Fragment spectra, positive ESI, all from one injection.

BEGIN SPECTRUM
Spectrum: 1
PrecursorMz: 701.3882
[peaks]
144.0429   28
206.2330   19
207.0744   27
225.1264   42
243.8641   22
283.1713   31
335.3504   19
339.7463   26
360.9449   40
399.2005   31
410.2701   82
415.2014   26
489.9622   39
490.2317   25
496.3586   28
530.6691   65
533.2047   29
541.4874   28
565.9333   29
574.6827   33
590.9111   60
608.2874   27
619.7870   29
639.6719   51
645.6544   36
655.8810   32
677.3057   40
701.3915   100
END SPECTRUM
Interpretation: Ion formula probably C30H62NaO16+. Another ion of the same compound would help confirm this. Much of the strong signal is not assigned to this ion. Retention 236 s. Energy setting: 15.

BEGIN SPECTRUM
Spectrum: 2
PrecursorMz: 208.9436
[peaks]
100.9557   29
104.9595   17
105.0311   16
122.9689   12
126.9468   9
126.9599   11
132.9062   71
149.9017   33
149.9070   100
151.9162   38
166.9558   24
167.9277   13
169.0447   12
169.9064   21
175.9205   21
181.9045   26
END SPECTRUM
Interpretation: Likely inorganic or metal-containing ion. A better scan would help confirm this. Retention 240 s. Energy setting: 15.

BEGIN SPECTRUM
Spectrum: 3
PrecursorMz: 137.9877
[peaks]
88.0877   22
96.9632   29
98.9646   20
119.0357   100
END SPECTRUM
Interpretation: Likely inorganic or metal-containing ion. A better scan would help confirm this. Retention 195 s. Energy setting: 15.

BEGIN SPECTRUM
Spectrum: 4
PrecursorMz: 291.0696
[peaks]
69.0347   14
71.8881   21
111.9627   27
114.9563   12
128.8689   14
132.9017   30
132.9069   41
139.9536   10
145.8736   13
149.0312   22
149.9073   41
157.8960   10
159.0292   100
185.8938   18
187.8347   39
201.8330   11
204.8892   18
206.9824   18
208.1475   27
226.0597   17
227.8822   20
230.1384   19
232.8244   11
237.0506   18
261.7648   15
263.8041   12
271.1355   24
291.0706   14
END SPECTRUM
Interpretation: Ion formula probably C10H12N4NaO5+. A better scan would help confirm this. Much of the strong signal is not assigned to this ion. Retention 104 s. Energy setting: 15.

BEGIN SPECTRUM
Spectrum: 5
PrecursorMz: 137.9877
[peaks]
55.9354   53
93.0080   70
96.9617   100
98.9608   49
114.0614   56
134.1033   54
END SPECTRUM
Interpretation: Likely inorganic or metal-containing ion. A better scan would help confirm this. Retention 170 s. Energy setting: 15.

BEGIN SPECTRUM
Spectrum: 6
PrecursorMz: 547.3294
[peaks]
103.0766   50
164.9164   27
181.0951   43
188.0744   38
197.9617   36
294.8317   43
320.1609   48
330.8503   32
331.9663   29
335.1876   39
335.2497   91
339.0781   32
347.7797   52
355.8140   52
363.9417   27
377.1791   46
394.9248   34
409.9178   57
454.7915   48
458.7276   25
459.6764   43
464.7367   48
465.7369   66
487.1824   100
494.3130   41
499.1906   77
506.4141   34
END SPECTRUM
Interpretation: Ion formula probably C24H51O13+. A better scan would help confirm this. Much of the strong signal is not assigned to this ion. Retention 184 s. Energy setting: 15.

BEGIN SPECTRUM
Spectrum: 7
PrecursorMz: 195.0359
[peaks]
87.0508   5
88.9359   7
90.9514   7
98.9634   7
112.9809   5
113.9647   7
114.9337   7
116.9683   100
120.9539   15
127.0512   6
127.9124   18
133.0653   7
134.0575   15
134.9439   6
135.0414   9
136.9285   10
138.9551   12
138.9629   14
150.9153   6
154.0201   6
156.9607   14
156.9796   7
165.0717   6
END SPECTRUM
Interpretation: Likely inorganic or metal-containing ion. A better scan would help confirm this. Retention 127 s. Energy setting: 15.

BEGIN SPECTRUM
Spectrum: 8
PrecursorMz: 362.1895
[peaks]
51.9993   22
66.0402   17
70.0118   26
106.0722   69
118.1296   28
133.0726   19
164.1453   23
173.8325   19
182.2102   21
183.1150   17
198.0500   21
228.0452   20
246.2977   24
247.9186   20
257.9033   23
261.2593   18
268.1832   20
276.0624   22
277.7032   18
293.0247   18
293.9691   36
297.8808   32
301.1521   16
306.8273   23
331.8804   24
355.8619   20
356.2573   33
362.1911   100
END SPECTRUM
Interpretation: Likely multiply charged ion. Another ion of the same compound would help confirm this. Retention 234 s. Energy setting: 15.

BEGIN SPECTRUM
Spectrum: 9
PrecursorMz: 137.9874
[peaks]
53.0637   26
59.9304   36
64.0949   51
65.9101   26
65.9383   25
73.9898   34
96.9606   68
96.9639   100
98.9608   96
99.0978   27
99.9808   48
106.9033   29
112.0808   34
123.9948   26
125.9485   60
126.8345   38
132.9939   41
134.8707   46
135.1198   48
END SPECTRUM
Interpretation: Likely inorganic or metal-containing ion. A better scan would help confirm this. Retention 217 s. Energy setting: 15.

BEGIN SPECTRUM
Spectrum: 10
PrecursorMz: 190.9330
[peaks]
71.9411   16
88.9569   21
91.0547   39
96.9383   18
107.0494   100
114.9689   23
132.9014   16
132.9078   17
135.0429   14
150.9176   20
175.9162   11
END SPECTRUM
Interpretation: Unknown. Retention 239 s. Energy setting: 15.

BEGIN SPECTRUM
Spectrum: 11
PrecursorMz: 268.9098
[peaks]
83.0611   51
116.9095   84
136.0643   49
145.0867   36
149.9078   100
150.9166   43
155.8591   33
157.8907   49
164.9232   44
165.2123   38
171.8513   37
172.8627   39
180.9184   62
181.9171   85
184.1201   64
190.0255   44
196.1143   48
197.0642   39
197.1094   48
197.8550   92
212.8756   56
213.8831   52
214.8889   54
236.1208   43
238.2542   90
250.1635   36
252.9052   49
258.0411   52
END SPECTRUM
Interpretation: Not annotated. Retention 243 s. Energy setting: 15.

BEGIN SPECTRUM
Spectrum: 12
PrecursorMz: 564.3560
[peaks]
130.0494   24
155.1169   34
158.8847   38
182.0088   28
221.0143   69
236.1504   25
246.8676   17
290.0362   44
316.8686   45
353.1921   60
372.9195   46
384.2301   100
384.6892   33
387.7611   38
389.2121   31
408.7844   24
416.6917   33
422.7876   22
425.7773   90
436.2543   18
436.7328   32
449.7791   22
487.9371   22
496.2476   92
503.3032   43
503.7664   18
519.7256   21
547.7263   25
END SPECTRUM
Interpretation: Ion formula probably C24H54NO13+. A better scan would help confirm this. Much of the strong signal is not assigned to this ion. Retention 183 s. Energy setting: 15.

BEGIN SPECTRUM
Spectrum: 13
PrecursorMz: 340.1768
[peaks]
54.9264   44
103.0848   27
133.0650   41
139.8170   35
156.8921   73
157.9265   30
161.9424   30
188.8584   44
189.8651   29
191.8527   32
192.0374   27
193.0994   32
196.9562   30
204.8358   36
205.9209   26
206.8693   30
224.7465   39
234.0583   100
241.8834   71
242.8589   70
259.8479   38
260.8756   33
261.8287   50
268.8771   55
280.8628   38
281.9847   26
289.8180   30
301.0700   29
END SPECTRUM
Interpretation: Likely multiply charged ion. Another ion of the same compound would help confirm this. Retention 215 s. Energy setting: 15.

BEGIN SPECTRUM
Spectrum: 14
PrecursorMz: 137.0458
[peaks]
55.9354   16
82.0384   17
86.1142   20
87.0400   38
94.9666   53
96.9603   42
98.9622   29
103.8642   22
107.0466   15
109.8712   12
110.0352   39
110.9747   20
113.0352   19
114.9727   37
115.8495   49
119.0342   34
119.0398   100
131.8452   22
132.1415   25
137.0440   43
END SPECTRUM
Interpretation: Composition C5H5N4O+; not identified further. A better scan would help confirm this. Much of the strong signal is not assigned to this ion. Retention 108 s. Energy setting: 15.

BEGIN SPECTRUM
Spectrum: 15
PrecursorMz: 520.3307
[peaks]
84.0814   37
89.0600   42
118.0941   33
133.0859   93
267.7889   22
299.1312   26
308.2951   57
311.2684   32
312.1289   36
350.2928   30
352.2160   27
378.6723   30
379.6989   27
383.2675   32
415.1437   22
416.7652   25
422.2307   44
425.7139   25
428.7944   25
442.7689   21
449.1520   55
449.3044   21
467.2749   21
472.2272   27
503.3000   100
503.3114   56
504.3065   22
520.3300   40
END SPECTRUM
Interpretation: Ion formula probably C22H50NO12+. Retention 162 s. Energy setting: 15.

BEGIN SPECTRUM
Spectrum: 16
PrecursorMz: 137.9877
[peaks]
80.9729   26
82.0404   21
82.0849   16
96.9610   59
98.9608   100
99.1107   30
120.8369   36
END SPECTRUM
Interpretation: Likely inorganic or metal-containing ion. A better scan would help confirm this. Retention 186 s. Energy setting: 15.

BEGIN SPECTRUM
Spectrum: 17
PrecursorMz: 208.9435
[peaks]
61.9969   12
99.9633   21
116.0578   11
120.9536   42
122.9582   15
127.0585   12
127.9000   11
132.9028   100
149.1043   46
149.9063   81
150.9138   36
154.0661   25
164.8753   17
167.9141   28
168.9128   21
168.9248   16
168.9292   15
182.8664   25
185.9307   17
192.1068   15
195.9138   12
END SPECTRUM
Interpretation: Likely inorganic or metal-containing ion. A better scan would help confirm this. Retention 221 s. Energy setting: 15.

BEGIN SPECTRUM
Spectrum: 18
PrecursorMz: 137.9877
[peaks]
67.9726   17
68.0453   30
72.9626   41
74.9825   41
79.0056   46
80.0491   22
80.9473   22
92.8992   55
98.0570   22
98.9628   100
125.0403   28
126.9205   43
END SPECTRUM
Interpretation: Likely inorganic or metal-containing ion. A better scan would help confirm this. Retention 202 s. Energy setting: 15.

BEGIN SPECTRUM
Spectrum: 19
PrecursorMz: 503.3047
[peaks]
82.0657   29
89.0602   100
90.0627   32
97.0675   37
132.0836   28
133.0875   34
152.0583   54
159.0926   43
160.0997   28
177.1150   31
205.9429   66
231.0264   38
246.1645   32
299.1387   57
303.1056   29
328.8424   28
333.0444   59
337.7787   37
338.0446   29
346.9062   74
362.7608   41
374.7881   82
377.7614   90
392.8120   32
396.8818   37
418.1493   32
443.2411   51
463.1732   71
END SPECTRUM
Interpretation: Ion formula probably C22H47O12+. A better scan would help confirm this. Much of the strong signal is not assigned to this ion. Retention 164 s. Energy setting: 15.

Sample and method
Mass spectrometer: Waters SYNAPT G2-S
